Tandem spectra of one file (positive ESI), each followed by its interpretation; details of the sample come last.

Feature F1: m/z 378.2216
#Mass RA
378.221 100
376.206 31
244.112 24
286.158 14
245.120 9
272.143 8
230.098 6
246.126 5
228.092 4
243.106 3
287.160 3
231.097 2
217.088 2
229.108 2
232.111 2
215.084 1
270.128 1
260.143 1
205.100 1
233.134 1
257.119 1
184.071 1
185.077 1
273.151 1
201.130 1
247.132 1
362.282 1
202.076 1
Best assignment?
Ion C28H28N+, likely [M+H]+ of C28H27N; structure open. It comes off at 6.4 min.
Peak formulas, by exact mass: 378.221 C28H28N+ precursor; 286.158 C21H20N+ loss of C7H8; 272.143 C20H18N+; 270.128 C20H16N+; 260.143 C19H18N+; 245.120 C18H15N+•; 244.112 C18H14N+

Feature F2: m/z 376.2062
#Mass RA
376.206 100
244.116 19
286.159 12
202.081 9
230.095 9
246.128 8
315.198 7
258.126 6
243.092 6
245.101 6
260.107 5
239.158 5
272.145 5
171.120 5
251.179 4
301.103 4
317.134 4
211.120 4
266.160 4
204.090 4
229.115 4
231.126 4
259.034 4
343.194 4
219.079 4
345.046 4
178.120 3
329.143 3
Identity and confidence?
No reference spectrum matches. Formula candidates: C18H35NO3PS+, score 0.13. Precursor loses C3H9N to 317.134. It comes off at 6.5 min.

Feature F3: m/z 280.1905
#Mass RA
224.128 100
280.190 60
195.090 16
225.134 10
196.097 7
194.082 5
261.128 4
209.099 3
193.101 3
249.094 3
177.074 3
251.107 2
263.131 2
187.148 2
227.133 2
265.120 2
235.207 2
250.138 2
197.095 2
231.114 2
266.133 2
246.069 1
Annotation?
Ion C16H26NO3+, likely [M+H]+ of C16H25NO3; structure open. A better scan would help confirm this. It comes off at 6.5 min.
Peak formulas, by exact mass: 280.190 C16H26NO3+ precursor; 224.128 C12H18NO3+ loss of C4H8; 196.097 C10H14NO3+ loss of C6H12; 195.090 C10H13NO3+•

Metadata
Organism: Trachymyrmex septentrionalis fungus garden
MS platform: maXis
Material: fungus garden
Method: C18 reversed phase, ESI, maXis Q-TOF
Extract: dichloromethane/methanol
Dataset: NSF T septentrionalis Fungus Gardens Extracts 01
